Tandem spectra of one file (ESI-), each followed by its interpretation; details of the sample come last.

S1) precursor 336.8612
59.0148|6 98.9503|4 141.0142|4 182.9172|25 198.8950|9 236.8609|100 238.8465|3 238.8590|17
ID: Reads as inorganic or metal-containing ion. (p = 0.80). RT 5.4 min. Energy setting: 30.

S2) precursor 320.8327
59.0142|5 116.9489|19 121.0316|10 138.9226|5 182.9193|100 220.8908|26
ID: Reads as inorganic or metal-containing ion. (p = 0.80). RT 5.4 min. Energy setting: 30.

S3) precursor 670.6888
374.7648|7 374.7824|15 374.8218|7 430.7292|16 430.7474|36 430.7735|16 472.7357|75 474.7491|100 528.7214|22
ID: Reads as inorganic or metal-containing ion. This scan alone may not settle the call. (p = 0.78). RT 5.4 min. Energy setting: 30.

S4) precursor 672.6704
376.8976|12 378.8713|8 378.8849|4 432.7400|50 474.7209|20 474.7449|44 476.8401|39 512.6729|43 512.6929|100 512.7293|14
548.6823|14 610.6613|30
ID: Reads as inorganic or metal-containing ion. This scan alone may not settle the call. (p = 0.78). RT 5.4 min. Energy setting: 30.

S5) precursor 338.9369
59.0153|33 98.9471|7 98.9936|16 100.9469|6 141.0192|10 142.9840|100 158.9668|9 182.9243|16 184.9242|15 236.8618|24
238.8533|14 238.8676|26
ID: Reads as inorganic or metal-containing ion. (p = 0.80) The spectrum may be mixed. RT 5.4 min. Energy setting: 30.

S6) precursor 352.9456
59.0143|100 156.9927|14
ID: Probably not a sample metabolite as such: salt cluster ion, C6H12O10PK2-. (p = 0.96) The spectrum may be mixed. RT 5.4 min. Energy setting: 30.

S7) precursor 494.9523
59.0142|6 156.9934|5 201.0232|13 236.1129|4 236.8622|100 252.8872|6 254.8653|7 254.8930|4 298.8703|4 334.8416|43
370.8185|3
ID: Reads as inorganic or metal-containing ion. (p = 0.80) The spectrum may be mixed. RT 5.4 min. Energy setting: 30.

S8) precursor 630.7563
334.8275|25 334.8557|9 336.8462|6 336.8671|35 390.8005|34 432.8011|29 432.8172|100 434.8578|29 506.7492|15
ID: Reads as inorganic or metal-containing ion. This scan alone may not settle the call. (p = 0.78). RT 5.4 min. Energy setting: 30.

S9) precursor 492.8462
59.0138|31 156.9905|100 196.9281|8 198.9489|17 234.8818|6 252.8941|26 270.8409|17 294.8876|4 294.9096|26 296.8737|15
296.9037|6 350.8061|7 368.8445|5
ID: Reads as inorganic or metal-containing ion. (p = 0.80). RT 5.4 min. Energy setting: 30.

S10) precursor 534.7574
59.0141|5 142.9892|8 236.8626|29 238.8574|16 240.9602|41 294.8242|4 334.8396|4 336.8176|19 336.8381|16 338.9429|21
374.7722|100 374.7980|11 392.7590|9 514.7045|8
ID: Reads as inorganic or metal-containing ion. (p = 0.80). RT 5.4 min. Energy setting: 30.

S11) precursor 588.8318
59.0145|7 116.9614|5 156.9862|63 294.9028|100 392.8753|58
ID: Reads as inorganic or metal-containing ion. (p = 0.80). RT 5.4 min. Energy setting: 30.

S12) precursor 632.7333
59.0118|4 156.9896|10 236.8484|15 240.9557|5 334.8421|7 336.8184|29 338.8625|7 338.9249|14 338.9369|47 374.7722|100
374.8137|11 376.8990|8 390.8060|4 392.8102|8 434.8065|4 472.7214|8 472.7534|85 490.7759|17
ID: Reads as inorganic or metal-containing ion. (p = 0.80). RT 5.4 min. Energy setting: 30.

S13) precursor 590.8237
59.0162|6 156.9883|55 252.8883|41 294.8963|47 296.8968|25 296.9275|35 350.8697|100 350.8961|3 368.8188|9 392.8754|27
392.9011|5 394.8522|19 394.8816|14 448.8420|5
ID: Reads as inorganic or metal-containing ion. (p = 0.80). RT 5.4 min. Energy setting: 30.

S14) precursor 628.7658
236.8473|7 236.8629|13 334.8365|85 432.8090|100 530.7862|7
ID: Reads as inorganic or metal-containing ion. (p = 0.80). RT 5.4 min. Energy setting: 30.

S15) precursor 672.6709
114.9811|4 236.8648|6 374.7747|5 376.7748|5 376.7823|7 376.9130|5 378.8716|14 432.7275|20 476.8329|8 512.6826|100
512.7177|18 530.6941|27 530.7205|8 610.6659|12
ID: Reads as inorganic or metal-containing ion. (p = 0.80). RT 5.5 min. Energy setting: 30.

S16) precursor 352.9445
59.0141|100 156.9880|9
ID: Probably not a sample metabolite as such: salt cluster ion, C6H12O10PK2-. (p = 0.96) The spectrum may be mixed. RT 5.5 min. Energy setting: 30.

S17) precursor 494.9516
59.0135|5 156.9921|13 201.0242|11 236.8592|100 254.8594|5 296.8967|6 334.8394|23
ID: Reads as inorganic or metal-containing ion. (p = 0.80) The spectrum may be mixed. RT 5.5 min. Energy setting: 30.

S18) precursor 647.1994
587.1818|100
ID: C24H39O20-; most likely C22H36O18 as [M+CH3COO]-. No structure assigned. This ion alone may not settle the call. (p = 0.70). RT 5.5 min. Energy setting: 30.
Peaks:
- 587.1818 C22H35O18-

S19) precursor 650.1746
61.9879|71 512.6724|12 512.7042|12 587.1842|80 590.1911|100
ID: Candidate ion formulas, none certain: C22H36NO21- (80% of fragment height). RT 5.5 min. Energy setting: 30.

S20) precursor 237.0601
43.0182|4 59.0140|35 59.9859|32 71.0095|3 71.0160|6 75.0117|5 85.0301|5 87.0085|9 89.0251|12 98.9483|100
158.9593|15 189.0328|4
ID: By mass alone: 87.0085 C3H3O3-, 59.0140 C2H3O2-. The spectrum may be mixed. RT 5.5 min. Energy setting: 30.

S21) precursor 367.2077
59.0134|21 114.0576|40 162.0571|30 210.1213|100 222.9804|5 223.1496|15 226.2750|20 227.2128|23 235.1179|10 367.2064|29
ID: C16H27N6O4-; most likely C16H28N6O4 as [M-H]-. No structure assigned. (p = 0.74). RT 5.6 min. Energy setting: 30.
Peaks:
- 367.2064 precursor
- 227.2128 C13H27N2O-
- 210.1213 C5H16N5O4-
- 162.0571 C9H8NO2-
- 59.0134 C2H3O2-
Candidates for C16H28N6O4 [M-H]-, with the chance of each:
- 0.46 H-arg-pro-pro-oh sulfate salt, NC(N)=NCCCC(N)C(=O)N1CCCC1C(=O)N1CCCC1C(=O)O
- 0.15 Pro-Arg-Pro, N=C(N)NCCCC(NC(=O)C1CCCN1)C(=O)N1CCCC1C(=O)O
- 0.39 none of these

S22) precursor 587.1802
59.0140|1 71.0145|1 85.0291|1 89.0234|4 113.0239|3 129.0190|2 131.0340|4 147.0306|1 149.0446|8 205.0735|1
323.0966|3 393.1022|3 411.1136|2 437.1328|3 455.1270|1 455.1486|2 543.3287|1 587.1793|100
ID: C22H35O18-; most likely C22H36O18 as [M-H]-. No structure assigned. (p = 0.85). RT 5.6 min. Energy setting: 30.
Peaks:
- 587.1793 precursor
- 455.1270 C13H27O17-
- 437.1328 C17H25O13-
- 411.1136 C15H23O13-
- 393.1022 C15H21O12-
- 323.0966 C12H19O10-
- 149.0446 C5H9O5-
- 147.0306 C5H7O5-
- 131.0340 C5H7O4-
- 129.0190 C5H5O4-
- 113.0239 C5H5O3-
- 89.0234 C3H5O3-
- 85.0291 C4H5O2-
- 71.0145 C3H3O2-
- 59.0140 C2H3O2-

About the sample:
Study organism: Galaxea fascicularis, Clavularia inflata
Mass spectrometer: ABI Sciex 6600 TripleTOF
Treatment: control (27 °C)
Material: whole coral holobiont
Time: 72 h
Method: HILIC, negative mode
This injection: chromatography: HILIC; ACQUITY UPLC BEH Amide (100 x 2.1mm,1.7um)
Study: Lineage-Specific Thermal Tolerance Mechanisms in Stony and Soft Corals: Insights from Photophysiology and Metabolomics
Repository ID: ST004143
